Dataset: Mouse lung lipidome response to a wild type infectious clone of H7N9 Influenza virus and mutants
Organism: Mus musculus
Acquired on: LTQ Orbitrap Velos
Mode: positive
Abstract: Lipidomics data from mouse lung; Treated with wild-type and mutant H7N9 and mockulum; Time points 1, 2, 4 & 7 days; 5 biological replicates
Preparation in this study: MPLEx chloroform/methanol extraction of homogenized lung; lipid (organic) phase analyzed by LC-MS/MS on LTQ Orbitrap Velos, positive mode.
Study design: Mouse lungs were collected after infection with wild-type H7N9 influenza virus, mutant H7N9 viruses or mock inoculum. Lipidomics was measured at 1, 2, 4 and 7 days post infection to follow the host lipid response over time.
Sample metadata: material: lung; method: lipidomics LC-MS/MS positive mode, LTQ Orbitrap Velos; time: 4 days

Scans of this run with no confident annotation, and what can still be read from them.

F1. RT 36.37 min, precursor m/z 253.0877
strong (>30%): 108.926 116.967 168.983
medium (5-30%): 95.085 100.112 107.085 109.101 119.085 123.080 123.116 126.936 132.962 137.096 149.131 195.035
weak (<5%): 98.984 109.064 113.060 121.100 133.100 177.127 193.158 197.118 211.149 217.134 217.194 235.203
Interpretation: Fragments with one fitting formula: 149.131 C11H17+, 137.096 C9H13O+, 123.116 C9H15+, 119.085 C9H11+, 109.101 C8H13+, 107.085 C8H11+, 95.085 C7H11+.

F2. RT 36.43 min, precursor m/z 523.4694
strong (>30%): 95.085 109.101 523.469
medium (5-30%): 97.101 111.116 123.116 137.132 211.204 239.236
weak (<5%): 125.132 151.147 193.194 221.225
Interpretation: Tentative composition C33H63O4+.
Annotated peaks: 95.085 = C7H11+; 97.101 = C7H13+; 109.101 = C8H13+; 111.116 = C8H15+; 123.116 = C9H15+; 137.132 = C10H17+; 151.147 = C11H19+; 193.194 = C14H25+; 211.204 = C14H27O+; 221.225 = C16H29+; 239.236 = C16H31O+; 523.469 = C33H63O4+ (precursor)

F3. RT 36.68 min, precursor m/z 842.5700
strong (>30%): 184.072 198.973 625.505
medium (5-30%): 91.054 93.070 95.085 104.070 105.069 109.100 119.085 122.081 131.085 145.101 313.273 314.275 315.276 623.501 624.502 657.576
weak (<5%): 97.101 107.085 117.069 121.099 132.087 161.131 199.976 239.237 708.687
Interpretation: Fragments with one fitting formula: 145.101 C11H13+, 131.085 C10H11+, 122.081 C4H12NO3+, 119.085 C9H11+, 109.100 C8H13+, 105.069 C8H9+, 104.070 C4H10NO2+, 95.085 C7H11+, 93.070 C7H9+, 91.054 C7H7+.

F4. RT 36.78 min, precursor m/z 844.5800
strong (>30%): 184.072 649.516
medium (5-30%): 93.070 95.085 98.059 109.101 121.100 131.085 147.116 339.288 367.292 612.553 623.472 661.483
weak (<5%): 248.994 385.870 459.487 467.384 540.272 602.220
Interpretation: Tentative composition C49H83NO8P+.
Annotated peaks: 93.070 = C7H9+; 95.085 = C7H11+; 98.059 = C5H8NO+; 109.101 = C8H13+; 121.100 = C9H13+; 131.085 = C10H11+; 147.116 = C11H15+; 184.072 = C5H15NO4P+; 248.994 = C11H6O5P+; 339.288 = C21H39O3+; 467.384 = C25H56O5P+; 540.272 = C27H43NO8P+; 612.553 = C37H74NO5+

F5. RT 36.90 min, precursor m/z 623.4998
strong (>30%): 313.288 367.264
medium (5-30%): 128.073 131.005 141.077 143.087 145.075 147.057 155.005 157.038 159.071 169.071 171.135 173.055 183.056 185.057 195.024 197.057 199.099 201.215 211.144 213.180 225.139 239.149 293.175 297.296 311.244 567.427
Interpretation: C41H67O4+; most likely C41H68O5 as [M+H-H2O]+. No structure assigned. Likely class: Glycerolipids. A better scan would help confirm this.
Annotated peaks: 293.175 = C17H25O4+; 313.288 = C23H37+

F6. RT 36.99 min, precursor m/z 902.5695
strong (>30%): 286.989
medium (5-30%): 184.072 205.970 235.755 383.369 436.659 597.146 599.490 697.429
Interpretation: Tentative composition C47H85NO13P+.
Annotated peaks: 184.072 = C5H15NO4P+; 205.970 = CH5NO9P+

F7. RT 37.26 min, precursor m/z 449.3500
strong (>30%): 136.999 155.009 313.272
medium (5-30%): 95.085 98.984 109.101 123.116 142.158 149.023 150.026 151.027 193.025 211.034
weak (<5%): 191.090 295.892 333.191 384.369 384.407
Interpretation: Fragments with one fitting formula: 142.158 C9H20N+, 123.116 C9H15+, 109.101 C8H13+, 95.085 C7H11+.

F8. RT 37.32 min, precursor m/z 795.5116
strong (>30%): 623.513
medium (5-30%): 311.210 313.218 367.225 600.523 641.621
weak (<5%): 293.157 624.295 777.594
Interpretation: C44H76O10P+; most likely C44H77O11P as [M+H-H2O]+. No structure assigned. A better scan would help confirm this.
Annotated peaks: 367.225 = C24H31O3+; 623.513 = C38H72O4P+

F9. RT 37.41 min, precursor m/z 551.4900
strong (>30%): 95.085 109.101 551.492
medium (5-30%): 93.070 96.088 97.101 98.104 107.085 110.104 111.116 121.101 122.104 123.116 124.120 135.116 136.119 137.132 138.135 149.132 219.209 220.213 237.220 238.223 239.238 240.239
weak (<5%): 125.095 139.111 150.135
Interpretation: Fragments with one fitting formula: 149.132 C11H17+, 139.111 C9H15O+, 137.132 C10H17+, 135.116 C10H15+, 125.095 C8H13O+, 123.116 C9H15+, 121.101 C9H13+, 111.116 C8H15+, 109.101 C8H13+, 107.085 C8H11+, 97.101 C7H13+, 95.085 C7H11+, 93.070 C7H9+. Formula candidates: C37H63N2O+ (score 0.12, explains 62%).

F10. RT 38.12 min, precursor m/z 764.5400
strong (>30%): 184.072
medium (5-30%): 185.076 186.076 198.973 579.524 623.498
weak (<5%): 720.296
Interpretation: Tentative composition C40H79NO10P+. A better scan would help confirm this.
Annotated peaks: 184.072 = C5H15NO4P+; 623.498 = C34H72O7P+

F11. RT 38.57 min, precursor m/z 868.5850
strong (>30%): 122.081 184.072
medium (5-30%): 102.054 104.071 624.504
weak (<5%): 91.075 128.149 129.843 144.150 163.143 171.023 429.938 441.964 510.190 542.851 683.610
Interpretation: Fragments with one fitting formula: 122.081 C4H12NO3+, 104.071 C4H10NO2+, 102.054 C4H8NO2+.

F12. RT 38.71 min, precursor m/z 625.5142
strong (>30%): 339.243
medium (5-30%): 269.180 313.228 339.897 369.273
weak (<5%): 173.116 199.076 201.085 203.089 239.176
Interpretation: Ion formula C41H69O4+; adduct and structure open. A better scan would help confirm this. Some main peaks are unassigned, so the spectrum may be mixed.

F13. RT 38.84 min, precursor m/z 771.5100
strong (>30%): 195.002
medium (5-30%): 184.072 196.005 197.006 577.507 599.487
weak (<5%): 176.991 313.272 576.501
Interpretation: Tentative composition C40H77NaO10P+.
Annotated peaks: 176.991 = C3H7NaO5P+; 195.002 = C3H9NaO6P+

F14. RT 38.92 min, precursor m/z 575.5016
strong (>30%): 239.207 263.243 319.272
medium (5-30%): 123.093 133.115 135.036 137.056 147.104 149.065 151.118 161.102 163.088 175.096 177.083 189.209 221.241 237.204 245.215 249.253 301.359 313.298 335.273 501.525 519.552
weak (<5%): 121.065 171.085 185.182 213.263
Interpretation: Ion formula C37H67O4+; adduct and structure open. A better scan would help confirm this. Some main peaks are unassigned, so the spectrum may be mixed.

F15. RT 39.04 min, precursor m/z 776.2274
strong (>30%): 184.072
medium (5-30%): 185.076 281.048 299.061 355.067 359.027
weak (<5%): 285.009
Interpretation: Reads as siloxane background ion.

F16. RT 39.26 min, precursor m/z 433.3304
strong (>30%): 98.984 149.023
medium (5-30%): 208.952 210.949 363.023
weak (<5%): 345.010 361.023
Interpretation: Tentative composition C27H45O4+. Some main peaks are unassigned, so the spectrum may be mixed.

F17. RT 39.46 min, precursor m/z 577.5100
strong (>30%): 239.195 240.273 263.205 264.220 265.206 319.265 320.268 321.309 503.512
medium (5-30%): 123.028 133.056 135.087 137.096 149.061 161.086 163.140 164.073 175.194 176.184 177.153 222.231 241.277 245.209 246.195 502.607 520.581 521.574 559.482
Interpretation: Neutral losses: C2H2O3 to 503.512. Fragments with one fitting formula: 137.096 C9H13O+.

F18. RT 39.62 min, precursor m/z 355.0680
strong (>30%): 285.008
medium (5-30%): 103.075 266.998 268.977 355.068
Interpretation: Reads as siloxane background ion.

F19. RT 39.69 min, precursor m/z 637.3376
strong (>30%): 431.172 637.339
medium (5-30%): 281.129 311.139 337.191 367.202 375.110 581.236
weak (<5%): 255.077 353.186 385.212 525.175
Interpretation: Formula candidates: C34H55O7P2+ (score 0.40, explains 88%).
